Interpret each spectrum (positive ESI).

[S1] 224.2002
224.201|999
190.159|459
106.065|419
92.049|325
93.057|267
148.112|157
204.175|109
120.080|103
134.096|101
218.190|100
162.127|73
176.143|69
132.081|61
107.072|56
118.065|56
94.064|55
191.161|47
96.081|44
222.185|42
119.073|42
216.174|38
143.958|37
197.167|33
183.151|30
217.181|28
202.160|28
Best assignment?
Low-mass fragments fit 96.081 C6H10N+. Candidate ion formulas, none certain: C14H26NO+ 0.46. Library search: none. It comes off at 9.0 min.

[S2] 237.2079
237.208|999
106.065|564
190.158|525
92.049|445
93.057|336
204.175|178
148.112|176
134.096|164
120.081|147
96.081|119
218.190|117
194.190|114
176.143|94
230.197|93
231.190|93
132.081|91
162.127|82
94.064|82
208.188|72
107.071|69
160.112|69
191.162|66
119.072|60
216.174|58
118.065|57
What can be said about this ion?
Low-mass fragments fit 148.112 C10H14N+, 134.096 C9H12N+, 106.065 C7H8N+, 96.081 C6H10N+, 92.049 C6H6N+. Formula: undetermined. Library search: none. It comes off at 9.4 min.

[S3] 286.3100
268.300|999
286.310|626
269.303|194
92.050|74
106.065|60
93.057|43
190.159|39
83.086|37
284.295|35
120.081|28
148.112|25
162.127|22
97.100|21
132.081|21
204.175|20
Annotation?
Losses from the precursor: H2O to 268.300. [M+H]+ of C18H39NO; a weak lead is 1-aminooctadecan-4-ol, CCCCCCCCCCCCCCC(O)CCCN or something close to it. It comes off at 10.0 min.

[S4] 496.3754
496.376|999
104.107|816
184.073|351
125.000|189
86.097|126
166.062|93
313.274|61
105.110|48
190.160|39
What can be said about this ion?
Main product ions: 184.073 C5H15NO4P+, 125.000 C2H6O4P+, 104.107 C5H14NO+. Probably LPC O-17:0, C25H54NO6P, as [M+H]+. It comes off at 10.9 min.

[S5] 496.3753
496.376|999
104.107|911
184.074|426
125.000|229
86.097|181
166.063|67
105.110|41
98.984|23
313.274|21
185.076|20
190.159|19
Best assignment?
Assigned ions: 184.074 C5H15NO4P+, 125.000 C2H6O4P+, 104.107 C5H14NO+, 86.097 C5H12N+. Probably LPC O-17:0, C25H54NO6P, as [M+H]+. It comes off at 11.4 min.

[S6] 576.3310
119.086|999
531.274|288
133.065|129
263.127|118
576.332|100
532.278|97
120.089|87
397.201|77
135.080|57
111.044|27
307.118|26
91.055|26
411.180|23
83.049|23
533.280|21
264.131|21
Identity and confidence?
Losses from the precursor: C2H7N to 531.274. Low-mass fragments fit 119.086 C9H11+. Formula: undetermined. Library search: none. It comes off at 14.7 min.

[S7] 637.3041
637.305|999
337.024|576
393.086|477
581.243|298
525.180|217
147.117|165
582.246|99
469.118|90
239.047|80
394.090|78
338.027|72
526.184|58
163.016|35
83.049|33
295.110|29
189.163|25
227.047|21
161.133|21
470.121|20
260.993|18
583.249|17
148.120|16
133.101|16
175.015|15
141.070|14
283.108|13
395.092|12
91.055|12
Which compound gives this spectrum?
Losses from the precursor: C4H8 to 581.243. Main product ions: 581.243 C29H43O8P2+, 525.180 C25H35O8P2+, 469.118 C21H27O8P2+, 393.086 C15H23O8P2+, 239.047 C11H12O4P+, 147.117 C11H15+. Tentative composition C33H51O8P2+. It comes off at 15.0 min.
Ranked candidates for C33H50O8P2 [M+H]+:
- 0.47 CC(C)(C)c1ccc(OP2(=O)OCC3(CO2)COP(=O)(Oc2ccc(C(C)(C)C)cc2C(C)(C)C)OC3)c(C(C)(C)C)c1
- 0.53 something else

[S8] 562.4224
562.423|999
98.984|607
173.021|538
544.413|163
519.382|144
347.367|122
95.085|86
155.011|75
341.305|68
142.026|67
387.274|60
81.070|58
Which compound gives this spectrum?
Losses from the precursor: H2O to 544.413. Fragments: 173.021 C3H10O6P+, 98.984 H4O4P+. Tentatively the lipid LPE O-25:2 (C30H60NO6P, [M+H]+). It comes off at 15.4 min.

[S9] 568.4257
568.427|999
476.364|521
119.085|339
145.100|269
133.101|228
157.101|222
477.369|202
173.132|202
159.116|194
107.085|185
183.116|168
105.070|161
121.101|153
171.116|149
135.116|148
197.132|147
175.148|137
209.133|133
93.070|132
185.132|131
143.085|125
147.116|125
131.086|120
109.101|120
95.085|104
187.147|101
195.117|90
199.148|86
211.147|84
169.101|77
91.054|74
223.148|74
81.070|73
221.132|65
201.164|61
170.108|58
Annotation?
Low-mass fragments fit 159.116 C12H15+, 157.101 C12H13+, 133.101 C10H13+, 119.085 C9H11+, 107.085 C8H11+. Formula: undetermined. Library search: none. It comes off at 16.6 min.

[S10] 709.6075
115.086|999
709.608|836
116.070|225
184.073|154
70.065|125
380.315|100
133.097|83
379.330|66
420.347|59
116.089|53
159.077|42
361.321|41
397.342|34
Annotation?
Assigned ions: 380.315 C23H42NO3+, 116.070 C5H10NO2+, 115.086 C5H11N2O+, 70.065 C4H8N+. Tentative composition C42H81N2O6+. It comes off at 16.9 min.
Ranked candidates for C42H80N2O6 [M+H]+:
- 0.44 CCCCCCCCCCCCCCCC(CC(=O)NC(CCCN)C(=O)O)OC(=O)CC(O)CCCCCCCC1CC1CCCCCC
- 0.56 something else

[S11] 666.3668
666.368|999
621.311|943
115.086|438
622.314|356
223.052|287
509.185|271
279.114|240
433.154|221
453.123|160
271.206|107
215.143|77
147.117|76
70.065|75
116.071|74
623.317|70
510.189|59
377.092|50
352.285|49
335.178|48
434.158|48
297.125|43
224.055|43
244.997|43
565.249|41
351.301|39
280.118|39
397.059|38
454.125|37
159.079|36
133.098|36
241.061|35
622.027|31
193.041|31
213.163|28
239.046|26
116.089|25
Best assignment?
Losses from the precursor: C2H7N to 621.311. Low-mass fragments fit 147.117 C11H15+, 116.071 C5H10NO2+, 115.086 C5H11N2O+, 70.065 C4H8N+. Formula: undetermined. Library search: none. It comes off at 17.0 min.

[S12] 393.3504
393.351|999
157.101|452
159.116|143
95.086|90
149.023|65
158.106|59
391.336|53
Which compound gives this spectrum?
Tentative composition C29H45+. This scan alone may not settle the call. It comes off at 17.1 min.

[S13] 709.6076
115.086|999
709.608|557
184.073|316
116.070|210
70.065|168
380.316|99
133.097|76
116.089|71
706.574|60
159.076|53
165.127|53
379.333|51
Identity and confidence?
Low-mass fragments fit 116.070 C5H10NO2+, 115.086 C5H11N2O+, 70.065 C4H8N+. Possible markers: 70.065 (proline immonium). Candidate ion formulas, none certain: C42H81N2O6+ 0.22. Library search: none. It comes off at 17.5 min.

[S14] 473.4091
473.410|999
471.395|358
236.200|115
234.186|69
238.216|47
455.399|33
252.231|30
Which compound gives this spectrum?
Fragments: 238.216 C15H28NO+, 236.200 C15H26NO+, 234.186 C15H24NO+. Ion C30H53N2O2+, likely [M+H]+ of C30H52N2O2; structure open. It comes off at 17.8 min.

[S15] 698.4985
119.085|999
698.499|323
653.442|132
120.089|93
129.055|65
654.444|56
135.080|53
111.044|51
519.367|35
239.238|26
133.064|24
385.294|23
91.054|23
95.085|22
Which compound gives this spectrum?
Losses from the precursor: C2H7N to 653.442. Low-mass fragments fit 119.085 C9H11+. Candidate ion formulas, none certain: C42H68NO7+ 0.50. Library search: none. It comes off at 18.1 min.

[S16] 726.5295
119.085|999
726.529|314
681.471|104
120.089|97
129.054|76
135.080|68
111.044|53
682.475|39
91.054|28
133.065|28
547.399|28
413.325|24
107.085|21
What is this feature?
Losses from the precursor: C2H7N to 681.471. Low-mass fragments fit 119.085 C9H11+. Formula: undetermined. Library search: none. It comes off at 18.7 min.

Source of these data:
Sample origin: Xestospongia (sponge)
Extract: dichloromethane-methanol (1:1)
Setting: Solomon Islands
Material: frozen sponge tissue
Method: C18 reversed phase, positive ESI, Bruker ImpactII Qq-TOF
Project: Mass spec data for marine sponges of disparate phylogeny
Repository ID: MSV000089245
